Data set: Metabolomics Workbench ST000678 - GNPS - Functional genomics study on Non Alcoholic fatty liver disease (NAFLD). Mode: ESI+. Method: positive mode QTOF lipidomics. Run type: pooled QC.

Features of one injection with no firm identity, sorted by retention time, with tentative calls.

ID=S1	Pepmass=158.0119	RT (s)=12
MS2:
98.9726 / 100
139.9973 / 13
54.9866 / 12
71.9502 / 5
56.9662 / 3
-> Reads as inorganic or metal-containing ion.

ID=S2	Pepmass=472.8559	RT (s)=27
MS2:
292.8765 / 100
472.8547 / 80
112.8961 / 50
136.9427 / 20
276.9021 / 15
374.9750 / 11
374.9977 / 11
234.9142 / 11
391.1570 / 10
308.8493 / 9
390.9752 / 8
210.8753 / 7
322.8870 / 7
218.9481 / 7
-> Reads as inorganic or metal-containing ion.

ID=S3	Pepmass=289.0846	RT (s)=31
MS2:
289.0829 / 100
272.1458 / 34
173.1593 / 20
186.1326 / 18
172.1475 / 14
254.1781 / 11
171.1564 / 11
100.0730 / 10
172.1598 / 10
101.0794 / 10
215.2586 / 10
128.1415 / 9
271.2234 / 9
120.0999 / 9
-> No annotation.

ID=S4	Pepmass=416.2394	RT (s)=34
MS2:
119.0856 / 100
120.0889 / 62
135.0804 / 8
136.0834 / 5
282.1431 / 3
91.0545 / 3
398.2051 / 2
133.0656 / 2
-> Small ions: 135.0804 C9H11O+, 119.0856 C9H11+. Formula candidates: C19H34N3O7+ (score 0.37, explains 87%).

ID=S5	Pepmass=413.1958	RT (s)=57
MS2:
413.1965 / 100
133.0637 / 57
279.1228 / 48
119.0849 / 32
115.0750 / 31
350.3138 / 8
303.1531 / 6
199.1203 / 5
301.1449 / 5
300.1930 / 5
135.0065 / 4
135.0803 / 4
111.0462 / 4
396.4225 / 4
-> Likely formula C24H28O6 ([M+H]+, ion C24H29O6+). This scan alone may not settle the call.
Peak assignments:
  413.1965 = precursor
  301.1449 = C18H21O4+
  279.1228 = C15H19O5+
  135.0803 = C9H11O+
  119.0849 = C9H11+
  115.0750 = C6H11O2+

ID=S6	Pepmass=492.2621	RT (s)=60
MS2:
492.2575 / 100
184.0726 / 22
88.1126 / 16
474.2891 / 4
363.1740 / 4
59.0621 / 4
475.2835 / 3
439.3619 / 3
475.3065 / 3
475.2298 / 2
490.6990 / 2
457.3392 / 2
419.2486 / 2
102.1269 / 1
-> Small ions: 102.1269 C6H16N+, 88.1126 C5H14N+.

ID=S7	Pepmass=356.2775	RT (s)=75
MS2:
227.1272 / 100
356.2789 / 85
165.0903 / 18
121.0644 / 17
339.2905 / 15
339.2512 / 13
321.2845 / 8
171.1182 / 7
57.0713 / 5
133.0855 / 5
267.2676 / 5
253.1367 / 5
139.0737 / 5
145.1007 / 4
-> [M+NH4]+ of C20H34O4, probably CC(C)(C)CC(C)(C)c1ccc(OCCOCCOCCO)cc1.
Ranked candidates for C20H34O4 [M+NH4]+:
  73% CC(C)(C)CC(C)(C)c1ccc(OCCOCCOCCO)cc1
  27% none of these
Peak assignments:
  356.2789 = precursor
  339.2512 = C20H35O4+ loss of NH3
  267.2676 = C18H35O+ loss of C2H3NO3
  227.1272 = C12H19O4+ (piece *c1ccc(OCCOCCOCCO)cc1)
  165.0903 = C10H13O2+
  145.1007 = C11H13+
  121.0644 = C8H9O+

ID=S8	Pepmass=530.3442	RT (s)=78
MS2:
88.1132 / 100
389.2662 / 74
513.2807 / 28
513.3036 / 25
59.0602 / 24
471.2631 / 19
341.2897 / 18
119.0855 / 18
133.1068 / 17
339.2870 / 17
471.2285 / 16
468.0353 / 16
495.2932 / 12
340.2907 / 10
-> Small ions: 119.0855 C9H11+, 59.0602 C2H7N2+.

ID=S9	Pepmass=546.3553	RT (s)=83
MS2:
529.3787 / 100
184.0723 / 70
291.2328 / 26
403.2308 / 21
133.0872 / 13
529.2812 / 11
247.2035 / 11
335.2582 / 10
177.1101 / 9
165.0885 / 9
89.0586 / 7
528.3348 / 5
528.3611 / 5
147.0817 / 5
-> Ion formula C28H53NO7P+; adduct and structure open. This scan alone may not settle the call.

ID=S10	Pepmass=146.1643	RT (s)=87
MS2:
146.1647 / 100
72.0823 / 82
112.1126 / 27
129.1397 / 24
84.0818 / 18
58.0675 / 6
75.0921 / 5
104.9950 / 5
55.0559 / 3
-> Small ions: 75.0921 C3H11N2+.

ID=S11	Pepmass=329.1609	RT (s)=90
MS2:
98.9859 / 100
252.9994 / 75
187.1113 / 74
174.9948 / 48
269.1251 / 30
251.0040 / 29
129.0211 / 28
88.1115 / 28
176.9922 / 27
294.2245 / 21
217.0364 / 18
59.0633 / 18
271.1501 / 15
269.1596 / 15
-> Small ions: 88.1115 C5H14N+.

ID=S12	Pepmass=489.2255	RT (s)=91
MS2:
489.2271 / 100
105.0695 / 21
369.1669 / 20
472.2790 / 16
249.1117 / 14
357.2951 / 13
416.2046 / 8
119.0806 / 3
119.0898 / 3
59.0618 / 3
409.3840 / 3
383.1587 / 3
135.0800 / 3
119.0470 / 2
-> Tentative composition C28H34NaO6+.
Peak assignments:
  489.2271 = precursor
  369.1669 = C20H26NaO5+
  249.1117 = C14H17O4+
  135.0800 = C9H11O+
  119.0470 = C6H8NaO+
  105.0695 = C8H9+

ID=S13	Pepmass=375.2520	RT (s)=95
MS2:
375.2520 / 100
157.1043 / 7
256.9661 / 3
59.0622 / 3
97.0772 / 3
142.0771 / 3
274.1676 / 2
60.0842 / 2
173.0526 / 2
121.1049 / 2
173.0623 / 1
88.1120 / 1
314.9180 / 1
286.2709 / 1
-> Tentative composition C21H36NaO4+. This ion alone may not settle the call.

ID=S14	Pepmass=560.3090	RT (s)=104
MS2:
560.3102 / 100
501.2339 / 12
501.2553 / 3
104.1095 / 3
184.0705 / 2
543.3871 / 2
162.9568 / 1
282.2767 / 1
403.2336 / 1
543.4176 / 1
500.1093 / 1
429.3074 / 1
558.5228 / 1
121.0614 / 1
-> Tentative composition C26H52KNO7P+.

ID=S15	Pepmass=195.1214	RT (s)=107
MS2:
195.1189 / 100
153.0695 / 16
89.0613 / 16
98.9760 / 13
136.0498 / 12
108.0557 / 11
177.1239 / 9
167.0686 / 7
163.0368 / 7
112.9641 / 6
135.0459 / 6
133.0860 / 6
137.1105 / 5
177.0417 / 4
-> Small ions: 133.0860 C6H13O3+. Possible markers: 133.0860 (polyethylene glycol unit).

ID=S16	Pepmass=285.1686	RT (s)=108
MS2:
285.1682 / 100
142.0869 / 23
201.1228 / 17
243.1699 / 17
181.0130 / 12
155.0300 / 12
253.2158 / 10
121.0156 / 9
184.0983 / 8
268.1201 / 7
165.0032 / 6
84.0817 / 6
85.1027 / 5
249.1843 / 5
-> No annotation.

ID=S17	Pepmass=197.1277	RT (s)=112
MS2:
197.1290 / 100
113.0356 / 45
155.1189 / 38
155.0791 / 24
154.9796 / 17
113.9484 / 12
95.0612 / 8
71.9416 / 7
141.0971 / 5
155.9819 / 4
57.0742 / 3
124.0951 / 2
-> Tentative composition C10H17N2O2+. This spectrum alone may not be enough to confirm it.

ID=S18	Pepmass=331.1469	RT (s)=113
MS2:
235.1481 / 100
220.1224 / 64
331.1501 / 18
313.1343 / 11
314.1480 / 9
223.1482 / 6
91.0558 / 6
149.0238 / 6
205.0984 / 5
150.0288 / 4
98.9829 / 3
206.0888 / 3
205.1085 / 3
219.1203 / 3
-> Formula candidates: C18H20FN2O3+ (score 0.50, explains 64%).

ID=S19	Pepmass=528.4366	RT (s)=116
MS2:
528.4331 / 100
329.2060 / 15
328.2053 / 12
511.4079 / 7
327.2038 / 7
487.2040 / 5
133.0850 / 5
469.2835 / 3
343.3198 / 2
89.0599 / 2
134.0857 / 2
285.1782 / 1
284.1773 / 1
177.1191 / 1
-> Precursor loses NH3 to 511.4079. Small ions: 89.0599 C4H9O2+.

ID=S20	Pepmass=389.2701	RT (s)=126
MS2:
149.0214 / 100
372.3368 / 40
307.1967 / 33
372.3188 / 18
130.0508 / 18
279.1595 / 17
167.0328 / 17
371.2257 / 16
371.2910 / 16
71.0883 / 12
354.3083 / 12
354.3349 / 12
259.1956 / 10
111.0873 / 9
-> Tentative composition C24H37O4+.

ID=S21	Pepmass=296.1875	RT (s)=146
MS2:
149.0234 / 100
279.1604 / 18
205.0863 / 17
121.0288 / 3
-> [M+NH4]+ of C16H22O4; probably Dibutyl phthalate, CCCCOC(=O)c1ccccc1C(=O)OCCCC or a near isomer. Likely class: Benzene and substituted derivatives.
Ranked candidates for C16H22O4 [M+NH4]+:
  45% Dibutyl phthalate, CCCCOC(=O)c1ccccc1C(=O)OCCCC
  3% Diisobutyl phthalate, CC(C)COC(=O)c1ccccc1C(=O)OCC(C)C
  52% none of these
Peak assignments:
  279.1604 = C16H23O4+ loss of NH3
  149.0234 = C8H5O3+

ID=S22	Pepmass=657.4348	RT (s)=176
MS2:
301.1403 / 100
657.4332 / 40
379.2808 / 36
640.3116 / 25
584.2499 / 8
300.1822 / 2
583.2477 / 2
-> Formula candidates: C37H62NaO8+ (score 0.08, explains 52%).

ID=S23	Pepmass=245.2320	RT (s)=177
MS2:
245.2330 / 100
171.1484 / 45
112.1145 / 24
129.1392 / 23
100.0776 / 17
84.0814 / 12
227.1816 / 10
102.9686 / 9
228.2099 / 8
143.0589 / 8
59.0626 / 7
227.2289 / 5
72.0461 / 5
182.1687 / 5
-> Likely formula C12H28N4O ([M+H]+, ion C12H29N4O+).

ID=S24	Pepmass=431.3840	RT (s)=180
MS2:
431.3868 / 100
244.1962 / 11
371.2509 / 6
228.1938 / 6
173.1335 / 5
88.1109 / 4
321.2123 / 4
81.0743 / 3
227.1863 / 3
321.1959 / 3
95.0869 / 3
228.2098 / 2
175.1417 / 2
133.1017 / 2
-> Small ions: 133.1017 C10H13+.

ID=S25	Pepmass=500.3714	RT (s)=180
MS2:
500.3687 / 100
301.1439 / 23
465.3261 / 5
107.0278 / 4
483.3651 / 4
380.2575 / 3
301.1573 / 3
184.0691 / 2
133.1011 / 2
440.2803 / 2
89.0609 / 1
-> Tentative composition C29H51NNaO4+. This ion alone may not settle the call.

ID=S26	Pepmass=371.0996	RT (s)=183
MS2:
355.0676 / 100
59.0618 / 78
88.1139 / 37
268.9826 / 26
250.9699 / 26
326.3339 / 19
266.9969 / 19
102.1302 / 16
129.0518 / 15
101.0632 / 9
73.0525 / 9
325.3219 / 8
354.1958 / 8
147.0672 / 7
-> Reads as siloxane background ion.

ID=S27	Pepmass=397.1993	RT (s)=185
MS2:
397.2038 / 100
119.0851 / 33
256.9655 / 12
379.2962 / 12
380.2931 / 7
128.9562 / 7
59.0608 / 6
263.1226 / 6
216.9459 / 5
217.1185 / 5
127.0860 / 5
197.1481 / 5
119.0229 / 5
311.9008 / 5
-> Small ions: 119.0851 C9H11+, 59.0608 C2H7N2+.

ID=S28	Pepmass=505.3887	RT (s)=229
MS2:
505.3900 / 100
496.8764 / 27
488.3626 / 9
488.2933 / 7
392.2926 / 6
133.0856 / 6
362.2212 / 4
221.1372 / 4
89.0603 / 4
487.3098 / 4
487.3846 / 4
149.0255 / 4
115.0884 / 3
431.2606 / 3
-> Precursor loses NH3 to 488.3626. Small ions: 89.0603 C4H9O2+. Possible markers: 89.0603 (polyethylene glycol unit).

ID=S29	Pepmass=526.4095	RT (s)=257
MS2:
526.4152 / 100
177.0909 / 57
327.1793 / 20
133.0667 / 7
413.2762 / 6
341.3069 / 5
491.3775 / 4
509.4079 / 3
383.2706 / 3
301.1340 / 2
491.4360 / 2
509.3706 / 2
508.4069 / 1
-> Formula candidates: C30H56NO6+ (score 0.22, explains 46%).
